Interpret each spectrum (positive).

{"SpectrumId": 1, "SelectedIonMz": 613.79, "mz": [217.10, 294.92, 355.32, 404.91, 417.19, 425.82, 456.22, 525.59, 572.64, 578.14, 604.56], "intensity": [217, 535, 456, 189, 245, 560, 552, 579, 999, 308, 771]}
Reads as inorganic or metal-containing ion. The spectrum may be mixed. It comes off at 62.2 min. Collision energy 35.

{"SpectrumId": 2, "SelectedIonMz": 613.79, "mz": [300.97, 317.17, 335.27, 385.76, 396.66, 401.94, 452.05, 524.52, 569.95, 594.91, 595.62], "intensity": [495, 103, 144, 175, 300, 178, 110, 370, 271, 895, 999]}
Reads as inorganic or metal-containing ion. The spectrum may be mixed. It comes off at 65.6 min. Collision energy 35.

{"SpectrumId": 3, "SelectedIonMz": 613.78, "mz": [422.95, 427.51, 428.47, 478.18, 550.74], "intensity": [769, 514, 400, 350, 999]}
Reads as inorganic or metal-containing ion. The spectrum may be mixed. It comes off at 66.7 min. Collision energy 35.

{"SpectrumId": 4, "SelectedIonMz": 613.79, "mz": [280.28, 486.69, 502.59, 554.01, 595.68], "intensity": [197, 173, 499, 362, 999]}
Reads as inorganic or metal-containing ion. It comes off at 69.4 min. Collision energy 35.

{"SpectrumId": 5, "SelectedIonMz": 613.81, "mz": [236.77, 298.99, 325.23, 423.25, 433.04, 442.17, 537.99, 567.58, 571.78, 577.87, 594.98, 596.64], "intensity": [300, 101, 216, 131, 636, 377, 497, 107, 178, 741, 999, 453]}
Reads as inorganic or metal-containing ion. The spectrum may be mixed. It comes off at 76.1 min. Collision energy 35.

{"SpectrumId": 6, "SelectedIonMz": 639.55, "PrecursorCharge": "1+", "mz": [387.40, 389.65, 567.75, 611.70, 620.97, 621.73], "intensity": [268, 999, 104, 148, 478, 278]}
Reads as inorganic or metal-containing ion. It comes off at 95.6 min. Collision energy 35.

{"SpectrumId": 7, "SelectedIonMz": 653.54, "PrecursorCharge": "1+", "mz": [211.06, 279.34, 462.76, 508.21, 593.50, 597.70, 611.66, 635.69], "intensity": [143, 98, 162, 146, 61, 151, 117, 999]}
Reads as inorganic or metal-containing ion. It comes off at 97.3 min. Collision energy 35.

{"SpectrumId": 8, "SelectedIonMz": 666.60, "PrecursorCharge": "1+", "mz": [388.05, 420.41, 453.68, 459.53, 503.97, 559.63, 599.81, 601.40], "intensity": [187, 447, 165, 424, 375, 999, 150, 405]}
Reads as inorganic or metal-containing ion. It comes off at 98.6 min. Collision energy 35.

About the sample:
Listed for the study as a whole: food metagenome, blank sample
Mass spectrometer: LTQ-FT (Thermo Fisher Scientific)
This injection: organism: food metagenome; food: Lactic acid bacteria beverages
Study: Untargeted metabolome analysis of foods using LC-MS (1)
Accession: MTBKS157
